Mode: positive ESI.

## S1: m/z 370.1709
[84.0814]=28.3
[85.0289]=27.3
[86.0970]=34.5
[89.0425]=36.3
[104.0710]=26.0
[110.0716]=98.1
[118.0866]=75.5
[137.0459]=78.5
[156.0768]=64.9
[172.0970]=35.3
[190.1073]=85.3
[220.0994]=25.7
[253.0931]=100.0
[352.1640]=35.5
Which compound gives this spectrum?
Mass differences fit C6H12O6 to 190.1073. Small ions: 172.0970 C8H14NO3+, 156.0768 C6H10N3O2+, 137.0459 C5H5N4O+, 118.0866 C5H12NO2+, 110.0716 C5H8N3+, 104.0710 C4H10NO2+, 86.0970 C5H12N+, 85.0289 C4H5O2+, 84.0814 C5H10N+. Commonly read as 110.0716 (histidine immonium), 86.0970 (leucine or isoleucine immonium), 84.0814 (lysine or pipecolate immonium), though other structures fit. No formula scored well. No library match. Retention 0.3 min.

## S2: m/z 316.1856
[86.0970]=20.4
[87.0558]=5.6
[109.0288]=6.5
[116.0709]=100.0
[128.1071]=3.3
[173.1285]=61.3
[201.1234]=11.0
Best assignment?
C14H26N3O5+; most likely C14H25N3O5 as [M+H]+. No structure assigned. Class: Carboxylic acids and derivatives. Retention 2.7 min.
Chance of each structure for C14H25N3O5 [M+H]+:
Ser-Ile-Pro, CCC(C)C(NC(=O)C(N)CO)C(=O)N1CCCC1C(=O)O: 22%
Ser-Leu-Pro, CC(C)CC(NC(=O)C(N)CO)C(=O)N1CCCC1C(=O)O: 17%
other: 61%
Assigned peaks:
m/z 86.0970 C5H12N+
m/z 87.0558 C3H7N2O+
m/z 109.0288 C6H5O2+
m/z 116.0709 C5H10NO2+
m/z 173.1285 C8H17N2O2+
m/z 201.1234 C9H17N2O3+

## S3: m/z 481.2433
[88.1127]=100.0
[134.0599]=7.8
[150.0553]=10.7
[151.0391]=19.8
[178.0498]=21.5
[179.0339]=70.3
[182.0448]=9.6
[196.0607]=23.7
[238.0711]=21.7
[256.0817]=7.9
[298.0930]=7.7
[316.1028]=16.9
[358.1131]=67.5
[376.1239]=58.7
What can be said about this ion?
Small ions: 88.1127 C5H14N+. No formula scored well. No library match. Retention 0.6 min.

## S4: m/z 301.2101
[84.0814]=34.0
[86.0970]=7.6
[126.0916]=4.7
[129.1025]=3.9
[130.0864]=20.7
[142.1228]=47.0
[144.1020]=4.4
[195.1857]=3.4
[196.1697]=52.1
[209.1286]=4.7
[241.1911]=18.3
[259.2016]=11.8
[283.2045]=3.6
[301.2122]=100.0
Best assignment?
Small ions: 86.0970 C5H12N+, 84.0814 C5H10N+. Commonly read as 84.0814 (lysine or pipecolate immonium), though other structures fit. No formula scored well. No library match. Retention 3.3 min.

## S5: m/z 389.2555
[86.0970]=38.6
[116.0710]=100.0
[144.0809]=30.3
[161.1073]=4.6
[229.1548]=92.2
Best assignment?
Small ions: 144.0809 C10H10N+, 116.0710 C5H10NO2+, 86.0970 C5H12N+. Commonly read as 86.0970 (leucine or isoleucine immonium), though other structures fit. Candidate ion formulas, none certain: C21H33N4O3+ 0.13. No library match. Retention 2.3 min.

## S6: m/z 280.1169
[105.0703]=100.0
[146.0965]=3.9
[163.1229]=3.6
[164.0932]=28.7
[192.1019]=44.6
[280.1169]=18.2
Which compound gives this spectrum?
C14H18NO5+; most likely C14H17NO5 as [M+H]+. No structure assigned. Class: Carboxylic acids and derivatives. Retention 2.4 min.
Assigned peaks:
m/z 105.0703 C8H9+
m/z 192.1019 C11H14NO2+ (C3H4O3 lost)
m/z 280.1169 precursor

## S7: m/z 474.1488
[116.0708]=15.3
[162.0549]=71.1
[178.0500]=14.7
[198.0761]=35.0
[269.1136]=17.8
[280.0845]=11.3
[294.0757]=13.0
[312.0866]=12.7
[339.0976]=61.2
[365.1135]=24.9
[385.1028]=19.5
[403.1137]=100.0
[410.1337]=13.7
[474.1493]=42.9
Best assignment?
Mass differences fit CH2O2 + H2O to 410.1337. Small ions: 116.0708 C5H10NO2+. No formula scored well. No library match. Retention 2.1 min.

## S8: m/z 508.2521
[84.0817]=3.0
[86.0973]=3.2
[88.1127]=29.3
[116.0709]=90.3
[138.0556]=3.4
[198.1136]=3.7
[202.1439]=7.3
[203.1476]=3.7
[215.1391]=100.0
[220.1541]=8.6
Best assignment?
Small ions: 116.0709 C5H10NO2+, 88.1127 C5H14N+. No formula scored well. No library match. Retention 0.6 min.

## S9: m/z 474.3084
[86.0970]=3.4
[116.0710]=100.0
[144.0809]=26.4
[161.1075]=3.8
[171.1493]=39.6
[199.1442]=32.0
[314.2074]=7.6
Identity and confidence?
Small ions: 171.1493 C9H19N2O+, 144.0809 C10H10N+, 116.0710 C5H10NO2+. No formula scored well. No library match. Retention 2.4 min.

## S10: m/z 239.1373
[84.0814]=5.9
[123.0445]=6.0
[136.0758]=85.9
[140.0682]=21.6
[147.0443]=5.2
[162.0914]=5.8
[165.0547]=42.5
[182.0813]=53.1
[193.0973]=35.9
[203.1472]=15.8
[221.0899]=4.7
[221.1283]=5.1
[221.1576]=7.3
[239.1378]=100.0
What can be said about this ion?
C10H20N2NaO3+; most likely C10H20N2O3 as [M+Na]+. No structure assigned. Retention 0.6 min.

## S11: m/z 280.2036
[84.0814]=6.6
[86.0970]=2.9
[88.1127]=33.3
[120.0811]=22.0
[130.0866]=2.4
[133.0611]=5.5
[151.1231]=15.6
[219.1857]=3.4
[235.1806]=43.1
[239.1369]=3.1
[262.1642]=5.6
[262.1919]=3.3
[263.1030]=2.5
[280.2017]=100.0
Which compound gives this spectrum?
Small ions: 151.1231 C9H15N2+, 130.0866 C6H12NO2+, 120.0811 C8H10N+, 88.1127 C5H14N+, 86.0970 C5H12N+, 84.0814 C5H10N+. Commonly read as 120.0811 (phenylalanine immonium), 84.0814 (lysine or pipecolate immonium), though other structures fit. No formula scored well. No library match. Retention 0.6 min.

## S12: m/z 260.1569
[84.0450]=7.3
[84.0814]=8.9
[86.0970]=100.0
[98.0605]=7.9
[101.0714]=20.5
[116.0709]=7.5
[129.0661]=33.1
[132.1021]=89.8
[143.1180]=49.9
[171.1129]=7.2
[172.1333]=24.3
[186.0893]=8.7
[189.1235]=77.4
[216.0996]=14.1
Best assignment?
Small ions: 132.1021 C6H14NO2+, 86.0970 C5H12N+. Commonly read as 86.0970 (leucine or isoleucine immonium), though other structures fit. No formula scored well. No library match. Retention 1.9 min.

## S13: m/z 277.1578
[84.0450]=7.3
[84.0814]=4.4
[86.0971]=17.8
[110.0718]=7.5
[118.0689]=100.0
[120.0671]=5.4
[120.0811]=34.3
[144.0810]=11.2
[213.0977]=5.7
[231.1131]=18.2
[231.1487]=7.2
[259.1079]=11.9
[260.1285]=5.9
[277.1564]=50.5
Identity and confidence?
Candidate ion formulas, none certain: C12H25N2O3S+ 0.76. Top candidate: [M+H]+ of C12H24N2O3S. If C12H25N2O3S+: peaks explained: 144.0810 C10H10N+, 120.0811 C8H10N+, 118.0689 C5H12NS+, 86.0971 C5H12N+, 84.0814 C5H10N+, 84.0450 C4H6NO+. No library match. Retention 3.1 min.

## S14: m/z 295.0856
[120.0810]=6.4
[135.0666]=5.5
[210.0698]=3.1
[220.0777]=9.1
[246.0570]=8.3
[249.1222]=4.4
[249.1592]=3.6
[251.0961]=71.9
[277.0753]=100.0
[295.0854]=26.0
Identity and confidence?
C12H15N4O3S+; most likely C12H14N4O3S as [M+H]+. No structure assigned. Retention 3.4 min.
Assigned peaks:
m/z 120.0810 C8H10N+
m/z 135.0666 C6H7N4+
m/z 251.0961 C11H15N4OS+ (CO2 lost)
m/z 277.0753 C12H13N4O2S+ (H2O lost)
m/z 295.0854 precursor

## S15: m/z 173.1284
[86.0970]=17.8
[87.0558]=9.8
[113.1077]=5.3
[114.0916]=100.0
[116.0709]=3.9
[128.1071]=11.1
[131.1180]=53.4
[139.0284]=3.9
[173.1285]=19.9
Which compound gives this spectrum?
Likely N-(4-acetamidobutyl)acetamide, CC(=O)NCCCCNC(C)=O (C8H16N2O2, [M+H]+). Retention 0.8 min.
Chance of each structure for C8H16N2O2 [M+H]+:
N-(4-acetamidobutyl)acetamide, CC(=O)NCCCCNC(C)=O: 74%
other: 26%
Assigned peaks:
m/z 86.0970 C5H12N+ (C3H5NO2 lost)
m/z 87.0558 C3H7N2O+ (C5H10O lost)
m/z 113.1077 C6H13N2+ (C2H4O2 lost)
m/z 114.0916 C6H12NO+ (piece *CCCCNC(C)=O)
m/z 128.1071 C7H14NO+ (CH3NO lost)
m/z 131.1180 C6H15N2O+ (C2H2O lost)
m/z 173.1285 precursor

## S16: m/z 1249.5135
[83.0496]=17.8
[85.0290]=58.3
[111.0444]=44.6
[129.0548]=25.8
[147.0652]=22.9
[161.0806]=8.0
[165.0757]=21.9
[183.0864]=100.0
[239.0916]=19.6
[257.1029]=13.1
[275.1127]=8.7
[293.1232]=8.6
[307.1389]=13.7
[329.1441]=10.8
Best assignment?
Small ions: 129.0548 C6H9O3+, 111.0444 C6H7O2+, 85.0290 C4H5O2+, 83.0496 C5H7O+. No formula scored well. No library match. Retention 2.8 min.

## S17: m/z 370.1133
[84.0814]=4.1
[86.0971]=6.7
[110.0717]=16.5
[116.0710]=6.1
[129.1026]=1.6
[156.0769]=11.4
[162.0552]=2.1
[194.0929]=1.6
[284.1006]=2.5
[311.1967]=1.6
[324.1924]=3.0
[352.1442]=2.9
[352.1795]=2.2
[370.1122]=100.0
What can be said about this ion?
Small ions: 156.0769 C6H10N3O2+, 129.1026 C6H13N2O+, 116.0710 C5H10NO2+, 110.0717 C5H8N3+, 86.0971 C5H12N+, 84.0814 C5H10N+. Commonly read as 110.0717 (histidine immonium), 86.0971 (leucine or isoleucine immonium), 84.0814 (lysine or pipecolate immonium), though other structures fit. No formula scored well. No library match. Retention 3.1 min.

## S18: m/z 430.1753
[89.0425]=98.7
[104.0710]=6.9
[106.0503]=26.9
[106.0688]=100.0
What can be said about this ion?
Mass differences fit C12H20O10 to 106.0688. Small ions: 106.0503 C3H8NO3+, 104.0710 C4H10NO2+. Candidate ion formulas, none certain: C16H32NO10S+ 0.22. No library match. Retention 0.3 min.

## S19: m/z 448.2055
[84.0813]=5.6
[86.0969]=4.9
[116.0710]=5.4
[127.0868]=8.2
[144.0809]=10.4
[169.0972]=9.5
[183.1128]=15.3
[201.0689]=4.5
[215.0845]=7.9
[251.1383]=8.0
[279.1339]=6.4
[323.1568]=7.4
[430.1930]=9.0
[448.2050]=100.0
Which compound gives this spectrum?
Small ions: 144.0809 C10H10N+, 127.0868 C6H11N2O+, 116.0710 C5H10NO2+, 86.0969 C5H12N+, 84.0813 C5H10N+. Commonly read as 86.0969 (leucine or isoleucine immonium), 84.0813 (lysine or pipecolate immonium), though other structures fit. No formula scored well. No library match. Retention 1.5 min.

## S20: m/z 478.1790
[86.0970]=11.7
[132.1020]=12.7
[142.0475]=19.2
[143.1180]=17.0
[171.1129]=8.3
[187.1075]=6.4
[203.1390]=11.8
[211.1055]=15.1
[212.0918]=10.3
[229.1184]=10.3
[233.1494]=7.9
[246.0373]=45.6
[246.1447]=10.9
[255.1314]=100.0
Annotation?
Small ions: 171.1129 C8H15N2O2+, 143.1180 C7H15N2O+, 132.1020 C6H14NO2+, 86.0970 C5H12N+. Candidate ion formulas, none certain: C20H29N3NaO9+ 0.15. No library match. Retention 0.8 min.

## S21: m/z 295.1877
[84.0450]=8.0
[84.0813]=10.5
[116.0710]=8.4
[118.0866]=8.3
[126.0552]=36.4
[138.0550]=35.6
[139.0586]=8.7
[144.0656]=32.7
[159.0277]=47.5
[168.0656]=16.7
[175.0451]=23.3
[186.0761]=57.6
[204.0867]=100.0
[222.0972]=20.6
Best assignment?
C12H27N2O6+; most likely C12H23NO6 as [M+NH4]+. No structure assigned. Retention 0.3 min.

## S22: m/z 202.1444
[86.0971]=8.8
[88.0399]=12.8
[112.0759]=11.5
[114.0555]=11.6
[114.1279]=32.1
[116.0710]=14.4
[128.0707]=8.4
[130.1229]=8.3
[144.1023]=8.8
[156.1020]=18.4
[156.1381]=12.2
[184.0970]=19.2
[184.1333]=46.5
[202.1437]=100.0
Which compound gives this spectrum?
C10H20NO3+; most likely C10H19NO3 as [M+H]+. No structure assigned. Retention 1.7 min.
Assigned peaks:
m/z 86.0971 C5H12N+
m/z 88.0399 C3H6NO2+
m/z 112.0759 C6H10NO+ (C4H10O2 lost)
m/z 114.0555 C5H8NO2+ (C5H12O lost)
m/z 114.1279 C7H16N+ (C3H4O3 lost)
m/z 116.0710 C5H10NO2+ (C5H10O lost)
m/z 128.0707 C6H10NO2+ (C4H10O lost)
m/z 130.1229 C7H16NO+ (C3H4O2 lost)
m/z 144.1023 C7H14NO2+ (C3H6O lost)
m/z 156.1020 C8H14NO2+ (C2H6O lost)
m/z 156.1381 C9H18NO+ (CH2O2 lost)
m/z 184.1333 C10H18NO2+ (H2O lost)
m/z 202.1437 precursor

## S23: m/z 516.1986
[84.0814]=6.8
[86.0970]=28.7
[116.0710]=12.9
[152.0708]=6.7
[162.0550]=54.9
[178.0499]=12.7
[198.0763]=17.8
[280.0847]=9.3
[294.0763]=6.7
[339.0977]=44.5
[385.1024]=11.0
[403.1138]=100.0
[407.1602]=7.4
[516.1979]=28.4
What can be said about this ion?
Small ions: 152.0708 C8H10NO2+, 116.0710 C5H10NO2+, 86.0970 C5H12N+, 84.0814 C5H10N+. Commonly read as 86.0970 (leucine or isoleucine immonium), though other structures fit. No formula scored well. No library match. Retention 2.8 min.

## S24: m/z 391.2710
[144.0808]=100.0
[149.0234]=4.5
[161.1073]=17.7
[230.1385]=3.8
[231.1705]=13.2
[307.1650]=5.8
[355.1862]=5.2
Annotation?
Small ions: 161.1073 C10H13N2+, 144.0808 C10H10N+. Candidate ion formulas, none certain: C21H35N4O3+ 0.28. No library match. Retention 2.2 min.

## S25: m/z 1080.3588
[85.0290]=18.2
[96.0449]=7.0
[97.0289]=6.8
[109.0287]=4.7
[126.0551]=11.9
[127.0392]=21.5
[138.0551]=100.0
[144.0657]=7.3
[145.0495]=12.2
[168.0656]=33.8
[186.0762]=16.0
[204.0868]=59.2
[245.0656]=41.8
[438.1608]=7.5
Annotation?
Small ions: 168.0656 C8H10NO3+, 144.0657 C6H10NO3+, 138.0551 C7H8NO2+, 127.0392 C6H7O3+, 126.0551 C6H8NO2+, 97.0289 C5H5O2+, 96.0449 C5H6NO+, 85.0290 C4H5O2+. No formula scored well. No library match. Retention 2.3 min.

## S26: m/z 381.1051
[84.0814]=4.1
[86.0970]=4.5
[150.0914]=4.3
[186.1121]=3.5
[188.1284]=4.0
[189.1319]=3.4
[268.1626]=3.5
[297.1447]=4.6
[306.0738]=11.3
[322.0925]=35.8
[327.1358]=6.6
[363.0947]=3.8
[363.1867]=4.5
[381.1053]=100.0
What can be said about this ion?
Tentative composition C18H18N2NaO6+. Another ion of the same compound would help confirm this. Retention 1.6 min.
Assigned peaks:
m/z 84.0814 C5H10N+
m/z 86.0970 C5H12N+
m/z 150.0914 C9H12NO+
m/z 306.0738 C16H13NNaO4+ (C2H5NO2 lost)
m/z 322.0925 C16H15N2NaO4+•
m/z 363.0947 C18H16N2NaO5+ (H2O lost)
m/z 381.1053 precursor

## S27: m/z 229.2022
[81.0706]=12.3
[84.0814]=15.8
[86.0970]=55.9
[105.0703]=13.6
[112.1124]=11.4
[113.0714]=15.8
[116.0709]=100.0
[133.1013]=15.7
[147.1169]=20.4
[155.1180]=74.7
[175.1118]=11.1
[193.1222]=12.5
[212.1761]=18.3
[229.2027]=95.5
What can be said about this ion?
Tentative composition C11H25N4O+. The call may need more than this one scan. Retention 3.3 min.
Chance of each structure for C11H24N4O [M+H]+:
NCCCNCCCCN1CCCNC1=O (in silico): 11%
other: 89%
Assigned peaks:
m/z 81.0706 C6H9+
m/z 84.0814 C5H10N+
m/z 86.0970 C5H12N+
m/z 105.0703 C8H9+
m/z 112.1124 C7H14N+
m/z 113.0714 C5H9N2O+
m/z 155.1180 C8H15N2O+ (C3H10N2 lost)
m/z 212.1761 C11H22N3O+ (NH3 lost)
m/z 229.2027 precursor

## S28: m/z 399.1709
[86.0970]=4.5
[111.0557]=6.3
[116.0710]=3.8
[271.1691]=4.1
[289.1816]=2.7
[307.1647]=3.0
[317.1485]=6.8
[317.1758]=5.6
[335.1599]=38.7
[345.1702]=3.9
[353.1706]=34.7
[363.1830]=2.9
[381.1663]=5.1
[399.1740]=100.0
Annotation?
Small ions: 116.0710 C5H10NO2+, 111.0557 C5H7N2O+, 86.0970 C5H12N+. No formula scored well. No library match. Retention 3.6 min.

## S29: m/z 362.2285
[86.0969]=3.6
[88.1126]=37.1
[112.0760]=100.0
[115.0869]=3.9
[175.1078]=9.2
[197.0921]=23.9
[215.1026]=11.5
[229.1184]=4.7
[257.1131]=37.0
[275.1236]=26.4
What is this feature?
Small ions: 112.0760 C6H10NO+, 88.1126 C5H14N+. Candidate ion formulas, none certain: C16H32N3O6+ 0.17. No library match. Retention 0.5 min.

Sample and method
Species: Mus musculus
Acquired on: Q Exactive
Preparation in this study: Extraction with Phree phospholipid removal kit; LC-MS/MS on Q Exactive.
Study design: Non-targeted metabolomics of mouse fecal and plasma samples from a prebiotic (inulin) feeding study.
Treatment: inulin prebiotic
Material: feces
Extract: Phree phospholipid removal kit
Project: Plasma and Fecal Samples
Keywords: metabolomics, plasma
